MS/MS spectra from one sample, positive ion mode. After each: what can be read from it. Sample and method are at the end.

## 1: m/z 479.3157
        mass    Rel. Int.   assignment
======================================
      57.071          180      C4H9+
      60.082          182
      69.071          312      C5H9+
      71.086          141     C5H11+
      81.071          387      C6H9+
      83.086          467     C6H11+
      93.070          130      C7H9+
      95.086          467     C7H11+
      97.102          151     C7H13+
     107.086          153     C8H11+
     109.102          269     C8H13+
     119.086          138     C9H11+
     121.102          344     C9H13+
     133.102          209    C10H13+
     147.117          190    C11H15+
     187.076          775  C12H11O2+
     201.055          540   C12H9O3+
     209.097          166   C15H13O+
     225.091          376  C15H13O2+
     239.107          295
     251.107          298  C17H15O2+
     259.242          354
     265.122          258
     281.118         1000
     293.154          137
     377.211          216
     445.311          495
     479.315          533 C31H43O4+ (precursor)
ID: Tentative composition C31H43O4+. Estimated probability 0.55. Eluted at 810 s.

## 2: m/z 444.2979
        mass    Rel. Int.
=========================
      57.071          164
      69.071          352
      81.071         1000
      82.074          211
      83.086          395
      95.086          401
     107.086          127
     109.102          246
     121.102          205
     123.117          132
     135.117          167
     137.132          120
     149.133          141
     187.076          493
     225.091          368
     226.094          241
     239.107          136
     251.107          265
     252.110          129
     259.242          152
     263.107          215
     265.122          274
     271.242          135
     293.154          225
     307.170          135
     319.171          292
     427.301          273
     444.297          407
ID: Low-mass fragments fit 135.117 C10H15+, 123.117 C9H15+, 121.102 C9H13+, 109.102 C8H13+, 107.086 C8H11+, 95.086 C7H11+, 83.086 C6H11+, 81.071 C6H9+. Formula: undetermined. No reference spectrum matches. Eluted at 810 s.

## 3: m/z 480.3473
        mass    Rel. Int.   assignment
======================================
      57.071          104      C4H9+
      69.071          179      C5H9+
      71.086           88     C5H11+
      81.071          481      C6H9+
      83.086          277     C6H11+
      95.086          407     C7H11+
      97.102          204     C7H13+
     109.102          219     C8H13+
     121.101          122     C9H13+
     123.117          129     C9H15+
     147.117           98    C11H15+
     187.076          331  C12H11O2+
     197.096           85   C14H13O+
     211.112           87   C15H15O+
     221.097           93   C16H13O+
     225.090          173
     239.107         1000
     251.107          196  C17H15O2+
     259.242          130    C19H31+
     263.107          179
     265.123          199  C18H17O2+
     271.242          155    C20H31+
     291.138          114
     293.154          203
     307.169           91
     319.169          266
     427.300          109
     445.311          924 C31H41O2+ (H2O + NH3 lost)
ID: Tentative composition C31H46NO3+. Another ion of the same compound would help confirm this. Estimated probability 0.76. Eluted at 811 s.

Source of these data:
Organism: Halapricum desulfurican
Acquired on: Q Exactive
Strain: HSR12-1
Material: archaeal cells, intact polar lipids
Dataset: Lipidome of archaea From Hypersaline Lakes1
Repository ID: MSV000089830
